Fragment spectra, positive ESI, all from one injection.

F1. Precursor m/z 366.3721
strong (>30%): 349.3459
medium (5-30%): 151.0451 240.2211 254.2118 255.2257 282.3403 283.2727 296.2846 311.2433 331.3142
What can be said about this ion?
Tentative composition C24H48NO+. Some main peaks are unassigned, so the spectrum may be mixed. Elutes at 1708 s.

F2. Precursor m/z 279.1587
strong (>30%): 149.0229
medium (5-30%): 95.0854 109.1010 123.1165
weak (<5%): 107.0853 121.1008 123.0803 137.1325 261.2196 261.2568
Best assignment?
C16H23O4+; most likely C16H22O4 as [M+H]+. No structure assigned. Class: Benzene and substituted derivatives. Elutes at 1739 s.
Peak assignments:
- m/z 149.0229 C8H5O3+ loss of C8H18O
- m/z 123.1165 C9H15+ loss of C7H8O4
- m/z 109.1010 C8H13+ loss of C8H10O4
- m/z 95.0854 C7H11+ loss of C9H12O4
Candidates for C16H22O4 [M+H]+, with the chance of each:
- 0.30 Dibutyl phthalate, CCCCOC(=O)c1ccccc1C(=O)OCCCC
- 0.07 Diisobutyl phthalate, CC(C)COC(=O)c1ccccc1C(=O)OCC(C)C
- 0.05 MEHP, CCCCC(CC)COC(=O)c1ccccc1C(=O)O
- 0.58 other

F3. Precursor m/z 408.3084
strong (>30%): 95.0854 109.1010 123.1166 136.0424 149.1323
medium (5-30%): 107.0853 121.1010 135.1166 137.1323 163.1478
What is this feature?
By mass alone: 163.1478 C12H19+, 149.1323 C11H17+, 137.1323 C10H17+, 135.1166 C10H15+, 123.1166 C9H15+, 121.1010 C9H13+, 109.1010 C8H13+, 107.0853 C8H11+, 95.0854 C7H11+. Elutes at 1671 s.

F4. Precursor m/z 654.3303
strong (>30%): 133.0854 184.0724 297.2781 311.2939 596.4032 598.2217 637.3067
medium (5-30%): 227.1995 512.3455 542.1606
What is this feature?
Tentative composition C33H54NO8P2+. The call may need more than this one scan. Elutes at 1692 s.
Peak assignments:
- m/z 637.3067 C33H51O8P2+ loss of NH3
- m/z 512.3455 C32H48O5+•
- m/z 311.2939 C20H39O2+
- m/z 297.2781 C19H37O2+
- m/z 227.1995 C14H27O2+
- m/z 184.0724 C5H15NO4P+

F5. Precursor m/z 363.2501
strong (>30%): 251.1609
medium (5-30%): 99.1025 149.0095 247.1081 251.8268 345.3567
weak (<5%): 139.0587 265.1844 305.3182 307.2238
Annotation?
Likely Bis(2-ethylhexyl), CCCCC(CC)COC(=O)C=CC(=O)OCC(CC)CCCC (C20H36O4, [M+Na]+). Class: Fatty Acyls. This scan alone may not settle the call. Elutes at 1699 s.
Peak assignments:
- m/z 251.1609 C13H24NaO3+ loss of C7H12O
Candidates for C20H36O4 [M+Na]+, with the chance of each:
- 0.71 Bis(2-ethylhexyl), CCCCC(CC)COC(=O)C=CC(=O)OCC(CC)CCCC
- 0.06 2-Butenedioic acid (2Z)-, dioctyl ester, CCCCCCCCOC(=O)C=CC(=O)OCCCCCCCC
- 0.03 bis(6-methylheptyl) (Z)-but-2-enedioate, CC(C)CCCCCOC(=O)C=CC(=O)OCCCCCC(C)C
- 0.20 other

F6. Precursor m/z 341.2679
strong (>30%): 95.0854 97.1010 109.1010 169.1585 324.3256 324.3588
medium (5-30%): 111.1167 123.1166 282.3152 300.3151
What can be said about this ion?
Tentative composition C20H37O4+. Another ion of the same compound would help confirm this. Elutes at 1678 s.

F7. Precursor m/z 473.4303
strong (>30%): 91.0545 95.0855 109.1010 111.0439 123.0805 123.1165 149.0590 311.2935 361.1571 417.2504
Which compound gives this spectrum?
Formula candidates: C27H57N2O4+, score 0.34. By mass alone: 123.1165 C9H15+, 109.1010 C8H13+, 95.0855 C7H11+, 91.0545 C7H7+. Elutes at 1673 s.

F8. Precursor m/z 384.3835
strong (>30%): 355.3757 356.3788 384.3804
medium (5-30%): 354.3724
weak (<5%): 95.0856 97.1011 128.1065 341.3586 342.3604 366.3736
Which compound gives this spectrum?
Tentative composition C24H50NO2+. Elutes at 1709 s.

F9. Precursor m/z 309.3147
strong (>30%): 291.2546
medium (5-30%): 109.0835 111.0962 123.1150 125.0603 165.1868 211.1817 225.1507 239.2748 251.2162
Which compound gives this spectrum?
Ion formula C21H41O+; adduct and structure open. This scan alone may not settle the call. Some main peaks are unassigned, so the spectrum may be mixed. Elutes at 1751 s.

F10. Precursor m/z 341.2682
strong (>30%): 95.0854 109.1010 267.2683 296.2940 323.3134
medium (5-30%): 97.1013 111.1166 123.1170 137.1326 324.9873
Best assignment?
Tentative composition C20H37O4+. Another ion of the same compound would help confirm this. Elutes at 1714 s.
Peak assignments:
- m/z 267.2683 C18H35O+ loss of C2H2O3
- m/z 137.1326 C10H17+
- m/z 123.1170 C9H15+
- m/z 111.1166 C8H15+
- m/z 109.1010 C8H13+
- m/z 97.1013 C7H13+
- m/z 95.0854 C7H11+

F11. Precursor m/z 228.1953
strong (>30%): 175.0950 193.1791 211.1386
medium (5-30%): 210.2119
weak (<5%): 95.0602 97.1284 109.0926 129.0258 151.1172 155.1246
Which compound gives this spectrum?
Ion formula C13H26NO2+; adduct and structure open. Some main peaks are unassigned, so the spectrum may be mixed. Elutes at 1661 s.

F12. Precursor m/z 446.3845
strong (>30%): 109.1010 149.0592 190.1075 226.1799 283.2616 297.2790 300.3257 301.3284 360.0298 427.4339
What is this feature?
Neutral losses: C6H10O4 to 300.3257. By mass alone: 109.1010 C8H13+. Elutes at 1689 s.

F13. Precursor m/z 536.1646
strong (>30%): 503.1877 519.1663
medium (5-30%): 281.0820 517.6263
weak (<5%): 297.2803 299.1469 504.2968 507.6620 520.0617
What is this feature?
Reads as siloxane background ion. This scan alone may not settle the call. Elutes at 1701 s.

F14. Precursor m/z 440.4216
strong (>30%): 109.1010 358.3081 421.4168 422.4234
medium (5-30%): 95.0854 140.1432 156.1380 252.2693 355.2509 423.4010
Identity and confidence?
By mass alone: 140.1432 C9H18N+, 109.1010 C8H13+, 95.0854 C7H11+. Elutes at 1718 s.

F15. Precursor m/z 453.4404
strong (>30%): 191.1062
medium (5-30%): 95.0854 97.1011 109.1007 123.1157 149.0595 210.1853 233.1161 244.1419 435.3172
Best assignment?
Tentative composition C28H57N2O2+. This scan alone may not settle the call. Elutes at 1768 s.

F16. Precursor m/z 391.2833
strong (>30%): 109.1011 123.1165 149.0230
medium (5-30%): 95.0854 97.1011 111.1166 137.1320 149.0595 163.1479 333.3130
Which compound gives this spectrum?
Tentative composition C24H39O4+. Elutes at 1788 s.
Peak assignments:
- m/z 163.1479 C12H19+
- m/z 149.0595 C9H9O2+
- m/z 149.0230 C8H5O3+
- m/z 137.1320 C10H17+
- m/z 123.1165 C9H15+
- m/z 111.1166 C8H15+
- m/z 109.1011 C8H13+
- m/z 97.1011 C7H13+
- m/z 95.0854 C7H11+

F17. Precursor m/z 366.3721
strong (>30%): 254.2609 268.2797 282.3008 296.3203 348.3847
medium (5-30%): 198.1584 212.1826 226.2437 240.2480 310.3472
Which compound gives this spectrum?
Ion formula C24H48NO+; adduct and structure open. This scan alone may not settle the call. Some main peaks are unassigned, so the spectrum may be mixed. Elutes at 1709 s.

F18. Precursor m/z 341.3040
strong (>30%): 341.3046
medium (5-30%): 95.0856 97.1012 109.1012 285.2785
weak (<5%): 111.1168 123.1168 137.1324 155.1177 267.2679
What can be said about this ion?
Probably MG 18:0, C21H42O4, as [M+H-H2O]+. Elutes at 1827 s.
Peak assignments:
- m/z 341.3046 precursor
- m/z 285.2785 C18H37O2+ loss of C3H4O
- m/z 267.2679 C18H35O+ loss of C3H6O2
- m/z 137.1324 C10H17+
- m/z 123.1168 C9H15+
- m/z 111.1168 C8H15+
- m/z 109.1012 C8H13+
- m/z 97.1012 C7H13+
- m/z 95.0856 C7H11+

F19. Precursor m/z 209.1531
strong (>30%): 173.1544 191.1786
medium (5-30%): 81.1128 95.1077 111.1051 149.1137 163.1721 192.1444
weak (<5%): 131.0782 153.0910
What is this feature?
Tentative composition C13H21O2+. Some main peaks are unassigned, so the spectrum may be mixed. Elutes at 1685 s.

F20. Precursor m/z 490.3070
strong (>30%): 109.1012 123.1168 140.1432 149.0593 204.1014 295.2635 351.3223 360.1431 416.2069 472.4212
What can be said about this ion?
Tentative composition C28H45NO4P+. Another ion of the same compound would help confirm this. Elutes at 1722 s.

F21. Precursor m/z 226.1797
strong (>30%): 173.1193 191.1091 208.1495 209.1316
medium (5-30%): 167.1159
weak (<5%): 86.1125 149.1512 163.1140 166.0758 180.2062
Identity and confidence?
Ion formula C13H24NO2+; adduct and structure open. This scan alone may not settle the call. Some main peaks are unassigned, so the spectrum may be mixed. Elutes at 1670 s.

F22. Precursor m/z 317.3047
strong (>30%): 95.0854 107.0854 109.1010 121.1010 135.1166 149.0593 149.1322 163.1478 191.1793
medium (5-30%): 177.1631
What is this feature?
Tentatively the lipid MG O-16:0 (C19H40O3, [M+H]+). Elutes at 1717 s.
Peak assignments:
- m/z 163.1478 C12H19+ loss of C7H22O3
- m/z 149.1322 C11H17+ loss of C8H24O3
- m/z 135.1166 C10H15+ loss of C9H26O3
- m/z 121.1010 C9H13+ loss of C10H28O3
- m/z 109.1010 C8H13+
- m/z 107.0854 C8H11+
- m/z 95.0854 C7H11+

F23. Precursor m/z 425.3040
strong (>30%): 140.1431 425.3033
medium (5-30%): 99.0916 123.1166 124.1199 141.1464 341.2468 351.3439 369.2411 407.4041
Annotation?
Neutral losses: C4H8 to 369.2411. By mass alone: 140.1431 C9H18N+, 123.1166 C9H15+, 99.0916 C5H11N2+. Elutes at 1663 s.

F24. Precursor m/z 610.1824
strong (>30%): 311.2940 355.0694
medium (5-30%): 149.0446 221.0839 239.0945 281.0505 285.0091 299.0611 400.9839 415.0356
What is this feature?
Reads as siloxane background ion. Elutes at 1775 s.

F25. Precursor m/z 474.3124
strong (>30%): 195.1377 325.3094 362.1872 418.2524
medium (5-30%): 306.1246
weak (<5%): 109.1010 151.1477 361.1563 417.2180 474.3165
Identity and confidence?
Formula candidates: C28H45NO3P+, score 0.09. Neutral losses: C4H8 to 418.2524. Elutes at 1802 s.

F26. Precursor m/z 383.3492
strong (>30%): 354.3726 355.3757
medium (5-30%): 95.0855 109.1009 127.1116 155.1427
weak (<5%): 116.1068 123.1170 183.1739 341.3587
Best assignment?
By mass alone: 109.1009 C8H13+, 95.0855 C7H11+. Elutes at 1806 s.

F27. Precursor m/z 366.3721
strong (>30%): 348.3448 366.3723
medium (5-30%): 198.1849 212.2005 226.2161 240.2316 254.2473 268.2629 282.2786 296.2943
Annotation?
Ion formula C24H48NO+; adduct and structure open. Class: Fatty Acyls. Elutes at 1708 s.
Peak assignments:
- m/z 366.3723 precursor
- m/z 296.2943 C19H38NO+ loss of C5H10
- m/z 282.2786 C18H36NO+ loss of C6H12
- m/z 268.2629 C17H34NO+ loss of C7H14
- m/z 254.2473 C16H32NO+ loss of C8H16
- m/z 240.2316 C15H30NO+ loss of C9H18
- m/z 226.2161 C14H28NO+ loss of C10H20
- m/z 212.2005 C13H26NO+ loss of C11H22
- m/z 198.1849 C12H24NO+ loss of C12H24

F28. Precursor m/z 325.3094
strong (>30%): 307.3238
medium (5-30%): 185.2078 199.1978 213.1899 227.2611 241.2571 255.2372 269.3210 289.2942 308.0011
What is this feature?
Ion formula C21H41O2+; adduct and structure open. This scan alone may not settle the call. Some main peaks are unassigned, so the spectrum may be mixed. Elutes at 1783 s.

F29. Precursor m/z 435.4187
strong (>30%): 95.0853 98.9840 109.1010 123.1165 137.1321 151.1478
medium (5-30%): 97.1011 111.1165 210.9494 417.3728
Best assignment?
By mass alone: 151.1478 C11H19+, 137.1321 C10H17+, 123.1165 C9H15+, 111.1165 C8H15+, 109.1010 C8H13+, 97.1011 C7H13+, 95.0853 C7H11+. Elutes at 1667 s.

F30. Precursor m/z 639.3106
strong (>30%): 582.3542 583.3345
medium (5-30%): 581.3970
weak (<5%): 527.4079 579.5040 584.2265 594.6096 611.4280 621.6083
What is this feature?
Tentative composition C44H39N4O+. This scan alone may not settle the call. Some main peaks are unassigned, so the spectrum may be mixed. Elutes at 1675 s.

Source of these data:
Source: Homo sapiens
MS platform: LTQ Orbitrap Velos
Time: 48 h
Treatment: mock infection (control)
Material: primary lung fibroblasts
Method: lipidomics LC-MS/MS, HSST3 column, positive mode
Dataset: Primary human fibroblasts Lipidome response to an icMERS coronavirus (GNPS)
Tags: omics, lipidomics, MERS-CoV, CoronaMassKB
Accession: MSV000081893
